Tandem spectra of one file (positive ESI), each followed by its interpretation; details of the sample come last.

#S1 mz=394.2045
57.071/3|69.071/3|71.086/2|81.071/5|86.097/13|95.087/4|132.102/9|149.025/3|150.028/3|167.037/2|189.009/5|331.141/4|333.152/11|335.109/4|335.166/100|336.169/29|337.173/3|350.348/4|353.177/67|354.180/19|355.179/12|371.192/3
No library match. Formula candidates: C21H32NO4S+, score 0.30. Small ions: 86.097 C5H12N+, 81.071 C6H9+. Observed at 5.4 min.

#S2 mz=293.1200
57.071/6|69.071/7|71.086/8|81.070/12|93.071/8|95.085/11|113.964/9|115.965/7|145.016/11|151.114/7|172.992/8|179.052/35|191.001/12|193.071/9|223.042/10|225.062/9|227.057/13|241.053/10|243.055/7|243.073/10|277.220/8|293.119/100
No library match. No formula scored well. Small ions: 95.085 C7H11+, 93.071 C7H9+, 81.070 C6H9+, 71.086 C5H11+, 69.071 C5H9+, 57.071 C4H9+. Observed at 5.4 min.

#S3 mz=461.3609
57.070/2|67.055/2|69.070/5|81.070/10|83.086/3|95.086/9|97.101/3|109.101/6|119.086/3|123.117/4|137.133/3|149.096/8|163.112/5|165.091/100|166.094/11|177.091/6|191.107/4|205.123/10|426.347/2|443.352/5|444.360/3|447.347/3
Tentatively 13'-carboxy-alpha-tocopherol, Cc1c(C)c2c(c(C)c1O)CCC(C)(CCCC(C)CCCC(C)CCCC(C)C(=O)O)O2 or a related isomer (C29H48O4, [M+H]+). Class: Prenol lipids. Estimated probability 0.55. Observed at 5.5 min.
Ranked candidates for C29H48O4 [M+H]+: 13'-carboxy-alpha-tocopherol, Cc1c(C)c2c(c(C)c1O)CCC(C)(CCCC(C)CCCC(C)CCCC(C)C(=O)O)O2, p=0.55; none of these, p=0.45
Peaks: 69.070 C5H9+; 81.070 C6H9+; 95.086 C7H11+; 109.101 C8H13+; 123.117 C9H15+; 149.096 C10H13O+; 163.112 C11H15O+; 165.091 C10H13O2+; 177.091 C11H13O2+; 191.107 C12H15O2+; 205.123 C13H17O2+; 443.352 C29H47O3+

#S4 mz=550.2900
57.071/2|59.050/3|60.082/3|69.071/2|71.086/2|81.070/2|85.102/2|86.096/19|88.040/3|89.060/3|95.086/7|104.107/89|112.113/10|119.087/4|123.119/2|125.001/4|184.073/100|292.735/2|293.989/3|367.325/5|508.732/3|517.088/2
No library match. No formula scored well. Small ions: 112.113 C7H14N+, 104.107 C5H14NO+, 95.086 C7H11+, 86.096 C5H12N+. Commonly read as 104.107 (choline), though other structures fit. Observed at 5.5 min.

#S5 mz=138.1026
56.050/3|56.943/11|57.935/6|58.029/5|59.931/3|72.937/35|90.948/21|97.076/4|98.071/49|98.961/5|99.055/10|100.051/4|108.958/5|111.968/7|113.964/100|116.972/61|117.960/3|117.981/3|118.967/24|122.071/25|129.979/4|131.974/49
The ion is C7H12N3+. This scan alone may not settle the call. Much of the strong signal is not assigned to this ion. Observed at 5.7 min.

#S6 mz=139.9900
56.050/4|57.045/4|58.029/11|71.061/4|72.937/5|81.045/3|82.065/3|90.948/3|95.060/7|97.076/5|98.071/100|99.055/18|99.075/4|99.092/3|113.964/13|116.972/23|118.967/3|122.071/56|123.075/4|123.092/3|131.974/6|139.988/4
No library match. No formula scored well. Observed at 6.0 min.

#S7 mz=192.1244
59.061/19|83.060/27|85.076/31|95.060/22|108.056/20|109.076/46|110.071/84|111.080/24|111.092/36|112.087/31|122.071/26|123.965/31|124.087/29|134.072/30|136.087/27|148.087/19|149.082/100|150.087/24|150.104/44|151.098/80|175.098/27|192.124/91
Best ion formula, uncertain: C9H14N5+. Estimated probability 0.88. Observed at 6.0 min.
Peaks: 59.061 C2H7N2+; 83.060 C4H7N2+; 85.076 C4H9N2+; 95.060 C5H7N2+; 108.056 C5H6N3+; 109.076 C6H9N2+; 110.071 C5H8N3+; 111.092 C6H11N2+; 112.087 C5H10N3+; 122.071 C6H8N3+; 124.087 C6H10N3+; 134.072 C7H8N3+; 136.087 C7H10N3+; 148.087 C8H10N3+; 149.082 C7H9N4+; 151.098 C7H11N4+; 175.098 C9H11N4+; 192.124 C9H14N5+ (precursor)

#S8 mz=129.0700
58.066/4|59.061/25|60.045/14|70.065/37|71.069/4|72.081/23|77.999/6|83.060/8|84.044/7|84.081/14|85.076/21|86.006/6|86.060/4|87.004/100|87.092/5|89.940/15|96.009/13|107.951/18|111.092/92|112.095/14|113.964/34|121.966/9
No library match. No formula scored well. Observed at 6.4 min.

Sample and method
Organism or sample type: Mus musculus
Instrument: Q Exactive
Medium: high-fat diet
Material: feces
Time: age 13.5 weeks
Treatment: air (control)
Method: RPLC positive mode Q Exactive
Health: healthy
Genotype: Ldlr knockout
Data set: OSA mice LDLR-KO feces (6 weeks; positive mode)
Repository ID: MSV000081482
